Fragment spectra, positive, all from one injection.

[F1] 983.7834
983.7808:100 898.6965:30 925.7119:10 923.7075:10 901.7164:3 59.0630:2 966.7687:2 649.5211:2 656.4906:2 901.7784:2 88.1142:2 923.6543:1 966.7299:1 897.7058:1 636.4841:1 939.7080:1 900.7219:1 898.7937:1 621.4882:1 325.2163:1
Tentative composition C63H103N2O6+. Another ion of the same compound would help confirm this. Estimated probability 0.76. tR 587 s.

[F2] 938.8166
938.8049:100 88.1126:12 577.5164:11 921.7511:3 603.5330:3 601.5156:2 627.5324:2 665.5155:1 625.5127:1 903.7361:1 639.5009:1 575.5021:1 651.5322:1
Ion formula C60H108NO6+; adduct and structure open. A better scan would help confirm this. tR 590 s.

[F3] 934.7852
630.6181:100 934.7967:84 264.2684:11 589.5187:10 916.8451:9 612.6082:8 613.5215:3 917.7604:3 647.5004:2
Peaks explained: 630.6181 C42H80NO2+, 612.6082 C42H78NO+, 589.5187 C38H69O4+, 264.2684 C18H34N+. Tentative composition C60H104NO6+. Estimated probability 0.89. tR 615 s.

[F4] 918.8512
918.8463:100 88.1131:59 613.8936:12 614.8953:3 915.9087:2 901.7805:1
Tentative composition C58H112NO6+. Estimated probability 0.64. tR 620 s.

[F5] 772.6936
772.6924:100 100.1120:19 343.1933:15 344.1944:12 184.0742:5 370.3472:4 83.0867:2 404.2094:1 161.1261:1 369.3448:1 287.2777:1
By mass alone: 100.1120 C6H14N+, 83.0867 C6H11+. tR 635 s.

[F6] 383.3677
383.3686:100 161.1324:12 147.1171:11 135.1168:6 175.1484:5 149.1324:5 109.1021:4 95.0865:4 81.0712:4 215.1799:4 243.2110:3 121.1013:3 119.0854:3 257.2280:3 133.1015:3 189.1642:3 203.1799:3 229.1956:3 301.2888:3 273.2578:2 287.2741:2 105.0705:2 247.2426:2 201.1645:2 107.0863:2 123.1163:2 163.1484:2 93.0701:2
Fragments: 175.1484 C13H19+, 161.1324 C12H17+, 149.1324 C11H17+, 147.1171 C11H15+, 135.1168 C10H15+, 109.1021 C8H13+. Ion formula C28H47+; adduct and structure open. Estimated probability 1.00. tR 639 s.
Structure candidates, most likely first: Campesterol, CC(C)C(C)CCC(C)C1CCC2C3CC=C4CC(O)CCC4(C)C3CCC12C as [M+H-H2O]+ 0.30; 6alpha-hydroxycampestanol, CC(C)C(C)CCC(C)C1CCC2C3CC(O)C4CC(O)CCC4(C)C3CCC12C as [M+H-2H2O]+ 0.04; other 0.66

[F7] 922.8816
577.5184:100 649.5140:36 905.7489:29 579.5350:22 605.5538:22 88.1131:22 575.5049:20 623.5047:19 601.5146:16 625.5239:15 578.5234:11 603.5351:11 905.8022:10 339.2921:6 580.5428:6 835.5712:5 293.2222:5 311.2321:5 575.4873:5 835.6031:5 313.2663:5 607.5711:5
Ion formula C58H116NO6+; adduct and structure open. A better scan would help confirm this. tR 649 s.

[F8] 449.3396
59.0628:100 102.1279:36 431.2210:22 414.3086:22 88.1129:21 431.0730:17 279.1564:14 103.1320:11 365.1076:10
By mass alone: 102.1279 C6H16N+, 88.1129 C5H14N+. tR 652 s.

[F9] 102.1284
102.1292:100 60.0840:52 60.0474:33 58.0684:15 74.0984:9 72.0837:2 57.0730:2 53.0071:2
Tentative composition C6H16N+. Much of the strong signal is not assigned to this ion. tR 672 s.

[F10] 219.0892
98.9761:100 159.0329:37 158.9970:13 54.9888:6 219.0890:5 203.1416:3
Reads as metal adduct ion. Estimated probability 0.71. tR 688 s.

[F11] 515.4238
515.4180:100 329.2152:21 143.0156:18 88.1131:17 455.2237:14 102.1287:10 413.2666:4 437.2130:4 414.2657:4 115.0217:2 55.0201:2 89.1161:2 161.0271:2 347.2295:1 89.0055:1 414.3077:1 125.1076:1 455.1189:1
By mass alone: 102.1287 C6H16N+, 88.1131 C5H14N+. tR 735 s.

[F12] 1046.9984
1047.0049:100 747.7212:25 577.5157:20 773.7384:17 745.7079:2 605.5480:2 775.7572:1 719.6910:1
Fragments: 773.7384 C51H97O4+, 747.7212 C49H95O4+, 745.7079 C49H93O4+, 605.5480 C39H73O4+. C67H132NO6+; most likely C67H128O6 as [M+NH4]+. No structure assigned. Estimated probability 0.81. tR 756 s.

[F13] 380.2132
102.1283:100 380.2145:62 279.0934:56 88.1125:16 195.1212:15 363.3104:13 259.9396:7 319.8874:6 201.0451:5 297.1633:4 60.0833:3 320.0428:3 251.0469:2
Candidate ion formulas, none certain: C26H26N3+ 0.54. Under C26H26N3+: fragment formulas: 279.0934 C20H11N2+, 102.1283 C6H16N+. tR 775 s.

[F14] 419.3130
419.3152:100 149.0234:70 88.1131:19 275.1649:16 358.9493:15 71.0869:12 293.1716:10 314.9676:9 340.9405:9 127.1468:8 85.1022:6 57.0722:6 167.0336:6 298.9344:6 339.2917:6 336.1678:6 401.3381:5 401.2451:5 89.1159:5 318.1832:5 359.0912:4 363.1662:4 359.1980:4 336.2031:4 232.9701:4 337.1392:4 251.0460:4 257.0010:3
C26H43O4+; most likely C26H42O4 as [M+H]+. No structure assigned. A better scan would help confirm this. Estimated probability 0.76. tR 780 s.
Structure candidates for C26H42O4 [M+H]+, most likely first: Diisononyl phthalate, CC(C)CCCCCCOC(=O)c1ccccc1C(=O)OCCCCCCC(C)C 0.30; Bis(3,5,5-trimethylhexyl) phthalate, CC(CCOC(=O)c1ccccc1C(=O)OCCC(C)CC(C)(C)C)CC(C)(C)C 0.06; Dinonyl phthalate, CCCCCCCCCOC(=O)c1ccccc1C(=O)OCCCCCCCCC 0.03; other 0.61

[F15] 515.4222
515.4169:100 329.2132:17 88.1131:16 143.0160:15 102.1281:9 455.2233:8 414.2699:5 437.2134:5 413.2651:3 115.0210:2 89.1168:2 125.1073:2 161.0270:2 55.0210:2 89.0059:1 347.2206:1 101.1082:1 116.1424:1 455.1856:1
By mass alone: 125.1073 C7H13N2+, 102.1281 C6H16N+, 88.1131 C5H14N+. tR 798 s.

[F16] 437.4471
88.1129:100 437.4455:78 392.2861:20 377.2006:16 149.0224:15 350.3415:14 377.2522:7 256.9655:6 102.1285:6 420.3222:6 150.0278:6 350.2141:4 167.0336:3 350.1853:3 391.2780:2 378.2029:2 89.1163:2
By mass alone: 102.1285 C6H16N+, 88.1129 C5H14N+. Candidate ion formulas, none certain: C28H57N2O+ 0.19. tR 812 s.

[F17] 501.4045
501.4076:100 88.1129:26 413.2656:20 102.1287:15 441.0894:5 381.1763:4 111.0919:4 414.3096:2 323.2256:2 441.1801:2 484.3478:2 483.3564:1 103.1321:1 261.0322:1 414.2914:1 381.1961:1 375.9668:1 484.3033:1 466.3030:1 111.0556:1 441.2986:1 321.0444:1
By mass alone: 111.0919 C6H11N2+, 102.1287 C6H16N+, 88.1129 C5H14N+. tR 991 s.

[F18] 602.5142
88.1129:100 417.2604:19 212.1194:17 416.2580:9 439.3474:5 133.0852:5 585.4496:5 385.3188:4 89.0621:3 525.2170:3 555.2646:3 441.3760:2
By mass alone: 88.1129 C5H14N+. Candidate ion formulas, none certain: C38H68NO4+ 0.32. tR 994 s.

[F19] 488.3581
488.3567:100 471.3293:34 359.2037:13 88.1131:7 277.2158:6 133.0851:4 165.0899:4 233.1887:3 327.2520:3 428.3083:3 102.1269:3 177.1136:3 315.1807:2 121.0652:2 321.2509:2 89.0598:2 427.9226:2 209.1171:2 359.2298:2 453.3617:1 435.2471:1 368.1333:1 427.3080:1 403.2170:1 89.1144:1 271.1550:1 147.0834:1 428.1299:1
By mass alone: 102.1269 C6H16N+, 89.0598 C4H9O2+, 88.1131 C5H14N+. tR 996 s.

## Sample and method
Organism or sample type: Rattus norvegicus
Study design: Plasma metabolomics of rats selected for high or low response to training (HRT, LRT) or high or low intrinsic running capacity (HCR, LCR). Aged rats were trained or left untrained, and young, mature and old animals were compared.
Material: plasma
Strain: low capacity runner (LCR)
Time: 126 week of age
Sex: Male
Method: RP LC-QTOF
Treatment: untrained control
Study: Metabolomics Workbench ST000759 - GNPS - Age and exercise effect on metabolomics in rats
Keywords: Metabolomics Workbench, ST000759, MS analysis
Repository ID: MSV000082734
